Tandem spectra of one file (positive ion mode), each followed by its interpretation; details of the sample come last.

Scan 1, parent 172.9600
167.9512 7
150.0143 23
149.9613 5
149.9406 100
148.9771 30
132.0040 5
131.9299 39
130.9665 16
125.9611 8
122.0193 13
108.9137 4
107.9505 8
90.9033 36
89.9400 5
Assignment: Reads as inorganic or metal-containing ion. Confidence 0.80. Retention time: 0.2 min.

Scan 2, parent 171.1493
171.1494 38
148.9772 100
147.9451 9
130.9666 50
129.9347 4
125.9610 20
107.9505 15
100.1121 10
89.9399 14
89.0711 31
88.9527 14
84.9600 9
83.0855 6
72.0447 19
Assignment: Tentative composition C9H19N2O+. Some main peaks are unassigned, so the spectrum may be mixed. Retention time: 0.2 min.

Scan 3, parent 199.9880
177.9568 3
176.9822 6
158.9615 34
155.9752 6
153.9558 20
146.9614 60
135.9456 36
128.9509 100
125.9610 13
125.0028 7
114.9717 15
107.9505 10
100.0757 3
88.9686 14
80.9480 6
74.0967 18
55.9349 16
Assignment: Reads as inorganic or metal-containing ion. Confidence 0.80. Retention time: 0.2 min.

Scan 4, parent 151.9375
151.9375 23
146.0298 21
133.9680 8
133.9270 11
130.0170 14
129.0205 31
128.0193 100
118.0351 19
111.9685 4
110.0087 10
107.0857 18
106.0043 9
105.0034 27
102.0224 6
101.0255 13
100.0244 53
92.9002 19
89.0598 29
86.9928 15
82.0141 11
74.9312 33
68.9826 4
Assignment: Neutral losses: H2O to 133.9270. Retention time: 0.2 min.

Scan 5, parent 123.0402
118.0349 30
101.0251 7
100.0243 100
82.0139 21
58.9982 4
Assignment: Reads as magnesium adduct ion (MgC4H7N2O+). Confidence 0.89. Retention time: 0.2 min.

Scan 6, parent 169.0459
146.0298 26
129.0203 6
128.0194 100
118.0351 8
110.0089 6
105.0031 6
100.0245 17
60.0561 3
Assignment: Reads as magnesium adduct ion (MgC5H9N2O3+). Confidence 0.93. Retention time: 0.2 min.

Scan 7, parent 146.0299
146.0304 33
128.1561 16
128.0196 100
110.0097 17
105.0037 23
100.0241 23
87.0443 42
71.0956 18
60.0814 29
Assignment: Reads as magnesium adduct ion (MgC3H8NO4+). Confidence 0.51. Retention time: 0.2 min.

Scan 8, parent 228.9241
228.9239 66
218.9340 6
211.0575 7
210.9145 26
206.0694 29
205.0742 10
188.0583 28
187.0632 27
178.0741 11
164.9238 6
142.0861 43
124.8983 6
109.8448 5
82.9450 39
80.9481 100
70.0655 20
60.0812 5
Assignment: Reads as salt cluster ion (C2H5O5ClNa2K+). Confidence 0.94. Retention time: 0.3 min.

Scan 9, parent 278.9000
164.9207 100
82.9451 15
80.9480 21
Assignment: Reads as inorganic or metal-containing ion. Confidence 0.80. Retention time: 0.3 min.

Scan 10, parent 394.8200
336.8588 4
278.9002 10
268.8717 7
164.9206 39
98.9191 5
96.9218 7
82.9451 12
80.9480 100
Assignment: Reads as inorganic or metal-containing ion. Confidence 0.80. Retention time: 0.3 min.

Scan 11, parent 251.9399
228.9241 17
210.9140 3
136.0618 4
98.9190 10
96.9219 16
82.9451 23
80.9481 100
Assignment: Reads as inorganic or metal-containing ion. Confidence 0.80. Retention time: 0.3 min.

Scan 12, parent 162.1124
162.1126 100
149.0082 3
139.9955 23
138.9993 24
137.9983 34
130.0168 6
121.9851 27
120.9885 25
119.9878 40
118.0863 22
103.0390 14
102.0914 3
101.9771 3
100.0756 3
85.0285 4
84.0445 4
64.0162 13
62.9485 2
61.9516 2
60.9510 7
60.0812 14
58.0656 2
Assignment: Composition C7H16NO3+; not identified further. Some main peaks are unassigned, so the spectrum may be mixed. Retention time: 0.3 min.

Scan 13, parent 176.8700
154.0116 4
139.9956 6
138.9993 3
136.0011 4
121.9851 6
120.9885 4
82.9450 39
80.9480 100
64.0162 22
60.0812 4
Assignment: Reads as inorganic or metal-containing ion. A better scan would help confirm this. Confidence 0.78. Retention time: 0.3 min.

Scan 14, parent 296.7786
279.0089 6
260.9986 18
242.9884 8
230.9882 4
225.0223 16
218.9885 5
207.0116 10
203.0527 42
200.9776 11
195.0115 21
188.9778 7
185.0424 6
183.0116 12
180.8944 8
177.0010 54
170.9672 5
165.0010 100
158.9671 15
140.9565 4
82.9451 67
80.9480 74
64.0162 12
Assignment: Reads as inorganic or metal-containing ion. A better scan would help confirm this. Confidence 0.75. Retention time: 0.3 min.

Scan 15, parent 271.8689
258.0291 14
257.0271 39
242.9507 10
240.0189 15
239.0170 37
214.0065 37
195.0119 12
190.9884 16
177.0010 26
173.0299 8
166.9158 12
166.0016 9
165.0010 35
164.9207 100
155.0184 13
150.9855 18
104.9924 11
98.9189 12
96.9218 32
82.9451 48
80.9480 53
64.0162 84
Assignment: Reads as inorganic or metal-containing ion. Confidence 0.80. Retention time: 0.3 min.

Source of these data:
Source given for the study: environmental samples
Acquired on: Q Exactive
Preparation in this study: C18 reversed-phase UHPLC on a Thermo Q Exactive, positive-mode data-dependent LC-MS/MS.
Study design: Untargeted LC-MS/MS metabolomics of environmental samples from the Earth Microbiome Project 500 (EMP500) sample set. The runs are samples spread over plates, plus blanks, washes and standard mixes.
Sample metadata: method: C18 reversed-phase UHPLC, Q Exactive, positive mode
Data set: EMP 500 Metabolomics
